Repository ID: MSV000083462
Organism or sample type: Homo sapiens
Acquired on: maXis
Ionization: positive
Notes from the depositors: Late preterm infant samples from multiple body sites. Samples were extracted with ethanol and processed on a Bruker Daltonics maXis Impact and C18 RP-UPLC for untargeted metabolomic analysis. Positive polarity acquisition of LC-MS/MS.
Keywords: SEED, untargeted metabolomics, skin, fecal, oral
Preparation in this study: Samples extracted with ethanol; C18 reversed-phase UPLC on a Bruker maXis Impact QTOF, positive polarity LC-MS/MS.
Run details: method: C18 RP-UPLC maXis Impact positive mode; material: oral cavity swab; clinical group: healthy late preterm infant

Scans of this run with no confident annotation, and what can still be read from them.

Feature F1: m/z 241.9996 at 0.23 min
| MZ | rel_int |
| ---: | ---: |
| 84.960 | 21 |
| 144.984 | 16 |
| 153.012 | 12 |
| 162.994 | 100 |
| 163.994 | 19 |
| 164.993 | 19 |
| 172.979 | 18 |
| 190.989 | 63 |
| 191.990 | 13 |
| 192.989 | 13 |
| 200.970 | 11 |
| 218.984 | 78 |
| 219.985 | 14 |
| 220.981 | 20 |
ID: Likely inorganic or metal-containing ion. Estimated probability 0.80.

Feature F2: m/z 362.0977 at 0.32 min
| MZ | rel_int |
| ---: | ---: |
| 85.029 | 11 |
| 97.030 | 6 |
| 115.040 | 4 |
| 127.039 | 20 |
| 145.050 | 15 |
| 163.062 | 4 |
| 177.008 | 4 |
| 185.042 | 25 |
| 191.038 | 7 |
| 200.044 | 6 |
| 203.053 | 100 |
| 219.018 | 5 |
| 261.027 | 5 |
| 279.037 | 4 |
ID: Tentative formulas, best first: C16H16N3O7+ (score 0.22, explains 97%).

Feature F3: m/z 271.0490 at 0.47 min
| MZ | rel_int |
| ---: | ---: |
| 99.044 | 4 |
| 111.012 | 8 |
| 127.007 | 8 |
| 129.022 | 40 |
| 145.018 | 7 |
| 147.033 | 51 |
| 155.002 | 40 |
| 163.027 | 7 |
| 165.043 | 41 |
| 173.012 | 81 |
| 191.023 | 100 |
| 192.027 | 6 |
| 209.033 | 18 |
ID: Likely metal adduct ion. Estimated probability 0.62.

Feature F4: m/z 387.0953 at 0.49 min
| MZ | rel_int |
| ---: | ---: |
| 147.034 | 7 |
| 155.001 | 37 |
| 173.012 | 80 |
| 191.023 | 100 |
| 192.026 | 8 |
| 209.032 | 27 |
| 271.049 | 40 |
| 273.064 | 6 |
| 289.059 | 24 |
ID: Likely metal adduct ion. Estimated probability 0.70.

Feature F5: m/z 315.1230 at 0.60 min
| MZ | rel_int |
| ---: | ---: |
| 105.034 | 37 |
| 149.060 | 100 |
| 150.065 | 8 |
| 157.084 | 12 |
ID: Tentatively Diethylene glycol dibenzoate, O=C(OCCOCCOC(=O)c1ccccc1)c1ccccc1 (C18H18O5, [M+H]+). Estimated probability 0.56.
Chance of each structure for C18H18O5 [M+H]+: Diethylene glycol dibenzoate, O=C(OCCOCCOC(=O)c1ccccc1)c1ccccc1, p=56%; none of these, p=44%

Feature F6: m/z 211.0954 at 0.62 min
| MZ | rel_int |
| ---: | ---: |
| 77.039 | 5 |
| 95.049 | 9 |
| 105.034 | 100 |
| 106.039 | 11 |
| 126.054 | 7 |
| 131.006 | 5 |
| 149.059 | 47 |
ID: [M+H]+ of C11H14O4, probably 2-(2-Hydroxyethoxy)ethyl benzoate, O=C(OCCOCCO)c1ccccc1. Class: Benzene and substituted derivatives. Estimated probability 0.74.
Chance of each structure for C11H14O4 [M+H]+: 2-(2-Hydroxyethoxy)ethyl benzoate, O=C(OCCOCCO)c1ccccc1, p=74%; none of these, p=26%

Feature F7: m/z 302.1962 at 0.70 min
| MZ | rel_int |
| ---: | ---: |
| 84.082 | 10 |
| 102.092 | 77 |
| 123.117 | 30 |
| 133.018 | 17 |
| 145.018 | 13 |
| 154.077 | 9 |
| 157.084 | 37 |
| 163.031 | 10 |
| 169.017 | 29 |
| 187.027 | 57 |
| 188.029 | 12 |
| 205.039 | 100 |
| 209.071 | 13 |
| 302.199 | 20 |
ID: The ion is C15H28NO5+. A better scan would help confirm this. Much of the strong signal is not assigned to this ion.

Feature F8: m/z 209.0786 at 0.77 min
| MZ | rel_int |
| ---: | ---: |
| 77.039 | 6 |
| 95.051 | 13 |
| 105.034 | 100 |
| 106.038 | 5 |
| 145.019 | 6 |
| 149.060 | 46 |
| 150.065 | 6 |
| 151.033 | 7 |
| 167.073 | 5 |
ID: Ion formula probably C11H13O4+. A better scan would help confirm this. Estimated probability 0.59.

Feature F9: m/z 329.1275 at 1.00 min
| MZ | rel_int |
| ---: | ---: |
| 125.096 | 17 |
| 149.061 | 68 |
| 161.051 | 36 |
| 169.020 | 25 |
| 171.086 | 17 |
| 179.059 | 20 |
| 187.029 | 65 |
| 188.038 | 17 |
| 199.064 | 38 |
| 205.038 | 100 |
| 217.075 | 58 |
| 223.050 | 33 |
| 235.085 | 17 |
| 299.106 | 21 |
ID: Likely metal adduct ion. Estimated probability 0.60.

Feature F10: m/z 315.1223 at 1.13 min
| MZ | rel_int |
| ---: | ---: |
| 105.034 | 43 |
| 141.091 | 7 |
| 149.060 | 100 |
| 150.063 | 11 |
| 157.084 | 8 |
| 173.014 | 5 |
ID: Tentatively Diethylene glycol dibenzoate, O=C(OCCOCCOC(=O)c1ccccc1)c1ccccc1 (C18H18O5, [M+H]+). Estimated probability 0.55.
Chance of each structure for C18H18O5 [M+H]+: Diethylene glycol dibenzoate, O=C(OCCOCCOC(=O)c1ccccc1)c1ccccc1, p=55%; none of these, p=45%

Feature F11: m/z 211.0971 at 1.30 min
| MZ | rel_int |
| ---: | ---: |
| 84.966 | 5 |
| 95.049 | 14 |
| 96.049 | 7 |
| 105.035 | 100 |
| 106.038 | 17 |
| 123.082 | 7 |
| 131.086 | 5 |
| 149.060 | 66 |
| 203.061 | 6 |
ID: [M+H]+ of C11H14O4, probably 2-(2-Hydroxyethoxy)ethyl benzoate, O=C(OCCOCCO)c1ccccc1. Class: Benzene and substituted derivatives. Estimated probability 0.74.
Chance of each structure for C11H14O4 [M+H]+: 2-(2-Hydroxyethoxy)ethyl benzoate, O=C(OCCOCCO)c1ccccc1, p=74%; none of these, p=26%

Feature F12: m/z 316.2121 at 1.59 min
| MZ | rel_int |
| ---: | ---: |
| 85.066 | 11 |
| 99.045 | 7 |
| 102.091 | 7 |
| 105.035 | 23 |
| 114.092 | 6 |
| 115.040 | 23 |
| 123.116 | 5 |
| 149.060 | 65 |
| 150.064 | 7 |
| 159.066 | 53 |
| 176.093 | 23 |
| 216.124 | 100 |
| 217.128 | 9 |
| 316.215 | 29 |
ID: [M+H]+ of C16H29NO5; a weak lead is COC(=O)CCC(=O)OCCN1C(C)(C)CC(O)CC1(C)C or something close to it. Estimated probability 0.52.
Chance of each structure for C16H29NO5 [M+H]+: COC(=O)CCC(=O)OCCN1C(C)(C)CC(O)CC1(C)C, p=41%; C=C(CC(=O)OC)OOCCN1C(C)(C)CC(O)CC1(C)C, p=7%; COC(=O)CCC(=O)OCCN1C(C)(C)CCC(O)C1(C)C, p=5%; none of these, p=47%

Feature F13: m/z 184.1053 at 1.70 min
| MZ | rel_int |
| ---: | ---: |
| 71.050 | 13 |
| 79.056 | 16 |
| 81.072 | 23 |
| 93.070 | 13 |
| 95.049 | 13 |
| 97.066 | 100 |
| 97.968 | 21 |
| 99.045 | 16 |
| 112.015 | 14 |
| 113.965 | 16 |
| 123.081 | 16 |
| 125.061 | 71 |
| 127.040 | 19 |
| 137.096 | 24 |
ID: No confident match or formula.

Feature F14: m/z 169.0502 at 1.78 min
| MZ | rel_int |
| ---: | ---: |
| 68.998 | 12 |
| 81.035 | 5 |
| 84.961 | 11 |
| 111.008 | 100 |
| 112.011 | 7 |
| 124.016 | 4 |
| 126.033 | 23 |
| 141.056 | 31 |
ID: Neutral losses: CO to 141.056. Tentatively 2,6-Dimethoxyquinone, COC1=CC(=O)C=C(OC)C1=O (C8H8O4, [M+H]+). Class: Organooxygen compounds. Estimated probability 0.60.
Chance of each structure for C8H8O4 [M+H]+: 2,6-Dimethoxyquinone, COC1=CC(=O)C=C(OC)C1=O, p=60%; 2,5-Dimethoxy-1,4-benzoquinone, COC1=CC(=O)C(OC)=CC1=O, p=14%; 4,5-dimethoxycyclohexa-3,5-diene-1,2-dione, COC1=CC(=O)C(=O)C=C1OC, p=5%; 3,5-dimethoxycyclohexa-3,5-diene-1,2-dione, COC1=CC(=O)C(=O)C(OC)=C1, p=4%; none of these, p=17%

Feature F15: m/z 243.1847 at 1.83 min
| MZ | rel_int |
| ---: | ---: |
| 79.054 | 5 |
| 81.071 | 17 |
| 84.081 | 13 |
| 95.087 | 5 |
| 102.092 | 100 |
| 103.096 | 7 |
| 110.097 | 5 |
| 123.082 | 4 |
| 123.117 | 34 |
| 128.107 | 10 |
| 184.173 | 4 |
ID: Small ions: 95.087 C7H11+, 84.081 C5H10N+, 81.071 C6H9+.
